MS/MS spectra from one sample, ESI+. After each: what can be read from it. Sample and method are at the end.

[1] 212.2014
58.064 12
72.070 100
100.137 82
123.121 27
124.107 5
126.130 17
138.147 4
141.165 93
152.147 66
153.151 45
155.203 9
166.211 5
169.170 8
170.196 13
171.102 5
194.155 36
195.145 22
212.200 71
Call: Best ion formula, uncertain: C13H26NO+. Some main peaks are unassigned, so the spectrum may be mixed. Elutes at 31.4 min.

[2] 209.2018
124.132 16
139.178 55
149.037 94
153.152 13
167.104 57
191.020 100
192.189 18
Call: Best ion formula, uncertain: C13H25N2+. This scan alone may not settle the call. Some main peaks are unassigned, so the spectrum may be mixed. Elutes at 31.6 min.

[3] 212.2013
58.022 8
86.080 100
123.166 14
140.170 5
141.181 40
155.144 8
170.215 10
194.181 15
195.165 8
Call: Best ion formula, uncertain: C13H26NO+. This scan alone may not settle the call. Some main peaks are unassigned, so the spectrum may be mixed. Elutes at 31.6 min.

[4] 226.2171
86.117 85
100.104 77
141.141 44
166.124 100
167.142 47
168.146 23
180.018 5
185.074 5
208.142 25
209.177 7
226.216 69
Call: Best ion formula, uncertain: C14H28NO+. This scan alone may not settle the call. Some main peaks are unassigned, so the spectrum may be mixed. Elutes at 31.7 min.

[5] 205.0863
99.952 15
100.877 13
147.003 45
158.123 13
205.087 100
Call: Best ion formula, uncertain: C12H13O3+. This scan alone may not settle the call. Elutes at 31.8 min.

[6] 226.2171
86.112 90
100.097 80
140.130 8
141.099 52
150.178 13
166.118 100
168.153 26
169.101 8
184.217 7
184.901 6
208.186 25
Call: Best ion formula, uncertain: C14H28NO+. This scan alone may not settle the call. Some main peaks are unassigned, so the spectrum may be mixed. Elutes at 31.9 min.

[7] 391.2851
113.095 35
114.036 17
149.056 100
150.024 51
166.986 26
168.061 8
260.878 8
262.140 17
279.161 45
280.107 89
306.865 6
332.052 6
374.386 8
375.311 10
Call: Best ion formula, uncertain: C24H39O4+. Some main peaks are unassigned, so the spectrum may be mixed. Elutes at 31.9 min.

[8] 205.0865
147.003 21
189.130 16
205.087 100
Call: Best ion formula, uncertain: C12H13O3+. This scan alone may not settle the call. Elutes at 32.0 min.

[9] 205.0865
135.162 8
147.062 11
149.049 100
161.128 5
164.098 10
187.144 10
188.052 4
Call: The ion is C12H13O3+. This scan alone may not settle the call. Some main peaks are unassigned, so the spectrum may be mixed. Elutes at 32.0 min.

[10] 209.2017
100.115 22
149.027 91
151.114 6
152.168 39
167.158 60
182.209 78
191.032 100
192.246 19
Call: Best ion formula, uncertain: C13H25N2+. This scan alone may not settle the call. Some main peaks are unassigned, so the spectrum may be mixed. Elutes at 32.0 min.

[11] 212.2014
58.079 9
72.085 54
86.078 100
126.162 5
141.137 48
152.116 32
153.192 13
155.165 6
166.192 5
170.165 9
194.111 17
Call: Best ion formula, uncertain: C13H26NO+. This scan alone may not settle the call. Some main peaks are unassigned, so the spectrum may be mixed. Elutes at 32.0 min.

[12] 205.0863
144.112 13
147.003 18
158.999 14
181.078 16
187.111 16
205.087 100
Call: Best ion formula, uncertain: C12H13O3+. This scan alone may not settle the call. Elutes at 32.1 min.

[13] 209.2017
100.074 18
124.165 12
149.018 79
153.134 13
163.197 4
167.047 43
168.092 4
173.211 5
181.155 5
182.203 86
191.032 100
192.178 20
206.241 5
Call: Best ion formula, uncertain: C13H25N2+. This scan alone may not settle the call. Some main peaks are unassigned, so the spectrum may be mixed. Elutes at 32.2 min.

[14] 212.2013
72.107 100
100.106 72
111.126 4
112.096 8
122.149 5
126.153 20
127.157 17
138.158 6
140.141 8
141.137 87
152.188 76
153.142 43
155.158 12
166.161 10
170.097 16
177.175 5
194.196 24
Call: Best ion formula, uncertain: C13H26NO+. This scan alone may not settle the call. Some main peaks are unassigned, so the spectrum may be mixed. Elutes at 32.2 min.

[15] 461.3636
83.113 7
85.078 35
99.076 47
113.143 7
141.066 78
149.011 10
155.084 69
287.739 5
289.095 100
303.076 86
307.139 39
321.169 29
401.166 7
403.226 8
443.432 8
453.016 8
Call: Best ion formula, uncertain: C29H49O4+. This ion alone may not settle the call. Some main peaks are unassigned, so the spectrum may be mixed. Elutes at 32.2 min.

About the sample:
Acquired on: LTQ Velos ETD
Method: LC-MS/MS lipidomics, positive mode
Run type: blank
Dataset: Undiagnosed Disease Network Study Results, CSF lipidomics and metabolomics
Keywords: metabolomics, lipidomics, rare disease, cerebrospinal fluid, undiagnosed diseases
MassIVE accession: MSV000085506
